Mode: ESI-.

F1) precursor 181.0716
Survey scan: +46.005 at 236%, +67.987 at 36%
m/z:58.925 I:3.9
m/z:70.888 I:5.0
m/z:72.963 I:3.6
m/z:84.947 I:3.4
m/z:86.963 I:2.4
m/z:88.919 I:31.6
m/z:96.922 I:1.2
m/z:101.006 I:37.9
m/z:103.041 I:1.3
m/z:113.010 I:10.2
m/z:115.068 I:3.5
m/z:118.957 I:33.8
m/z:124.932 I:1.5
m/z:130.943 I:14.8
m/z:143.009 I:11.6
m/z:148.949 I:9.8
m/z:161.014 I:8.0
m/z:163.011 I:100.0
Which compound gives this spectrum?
Tentative composition C6H13O6-. Much of the strong signal is not assigned to this ion. Observed at 1438 s. Energy setting: 35.

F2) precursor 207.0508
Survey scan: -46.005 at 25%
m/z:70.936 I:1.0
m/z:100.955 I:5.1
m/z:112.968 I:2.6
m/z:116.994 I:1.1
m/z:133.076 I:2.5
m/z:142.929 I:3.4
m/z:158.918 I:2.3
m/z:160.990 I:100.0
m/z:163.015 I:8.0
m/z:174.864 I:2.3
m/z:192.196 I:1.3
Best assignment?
Tentative composition C7H11O7-. This ion alone may not settle the call. Much of the strong signal is not assigned to this ion. Observed at 1468 s. Energy setting: 35.

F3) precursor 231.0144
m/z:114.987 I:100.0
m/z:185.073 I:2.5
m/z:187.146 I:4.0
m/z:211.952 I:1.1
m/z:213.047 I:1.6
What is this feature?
Reads as inorganic or metal-containing ion. The spectrum may be mixed. Observed at 1445 s. Energy setting: 35.

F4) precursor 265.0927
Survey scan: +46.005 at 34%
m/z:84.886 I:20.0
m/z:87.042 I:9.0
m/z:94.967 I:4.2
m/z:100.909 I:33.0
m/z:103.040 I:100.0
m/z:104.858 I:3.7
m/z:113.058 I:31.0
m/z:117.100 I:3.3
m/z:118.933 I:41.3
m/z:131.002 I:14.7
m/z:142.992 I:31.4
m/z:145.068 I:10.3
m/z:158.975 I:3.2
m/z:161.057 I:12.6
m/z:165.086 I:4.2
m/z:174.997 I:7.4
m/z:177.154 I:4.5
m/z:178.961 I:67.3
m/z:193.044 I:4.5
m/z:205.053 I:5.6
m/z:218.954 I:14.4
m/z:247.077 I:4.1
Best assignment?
Tentative composition C10H17O8-. Much of the strong signal is not assigned to this ion. Observed at 1470 s. Energy setting: 35.

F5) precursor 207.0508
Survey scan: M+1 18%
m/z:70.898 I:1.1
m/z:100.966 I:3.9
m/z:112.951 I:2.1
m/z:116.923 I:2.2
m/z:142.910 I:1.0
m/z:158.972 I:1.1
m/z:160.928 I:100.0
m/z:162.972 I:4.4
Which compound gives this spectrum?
Tentative composition C7H11O7-. This scan alone may not settle the call. Much of the strong signal is not assigned to this ion. Observed at 1436 s. Energy setting: 35.

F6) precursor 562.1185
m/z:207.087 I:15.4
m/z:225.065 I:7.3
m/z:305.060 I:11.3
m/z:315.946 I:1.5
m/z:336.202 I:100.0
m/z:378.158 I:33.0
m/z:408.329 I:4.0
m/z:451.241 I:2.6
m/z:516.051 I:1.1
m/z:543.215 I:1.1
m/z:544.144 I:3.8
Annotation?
Formula candidates: C17H30N3O14P2- 0.45. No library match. The spectrum may be mixed. Observed at 1470 s. Energy setting: 35.

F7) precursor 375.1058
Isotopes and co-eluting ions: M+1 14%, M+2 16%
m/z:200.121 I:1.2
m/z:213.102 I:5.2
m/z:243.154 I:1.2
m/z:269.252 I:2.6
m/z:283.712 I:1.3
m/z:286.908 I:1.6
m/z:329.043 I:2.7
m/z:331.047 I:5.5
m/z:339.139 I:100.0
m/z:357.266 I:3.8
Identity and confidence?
Tentative composition C13H24ClO10-. This ion alone may not settle the call. Much of the strong signal is not assigned to this ion. Observed at 1409 s. Energy setting: 35.

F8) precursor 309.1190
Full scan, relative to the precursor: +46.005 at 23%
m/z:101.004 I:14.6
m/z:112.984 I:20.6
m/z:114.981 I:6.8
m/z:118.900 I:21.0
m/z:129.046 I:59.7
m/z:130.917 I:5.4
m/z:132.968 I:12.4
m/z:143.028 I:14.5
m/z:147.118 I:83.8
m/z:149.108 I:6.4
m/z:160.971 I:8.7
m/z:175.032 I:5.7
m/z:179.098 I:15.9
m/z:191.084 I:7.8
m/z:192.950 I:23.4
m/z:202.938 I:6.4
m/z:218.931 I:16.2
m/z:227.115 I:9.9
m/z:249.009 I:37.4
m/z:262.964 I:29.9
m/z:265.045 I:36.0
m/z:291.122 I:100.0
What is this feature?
Formula: undetermined. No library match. Observed at 1441 s. Energy setting: 35.

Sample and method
Listed for the study as a whole: Petroselinum crispum, blank sample
MS platform: LTQ-FT (Thermo Fisher Scientific)
This injection: treatment: cultivation shelf grown; cultivar: Paramount; organism: Petroselinum crispum
Data set: LC-MS analysis of parsley
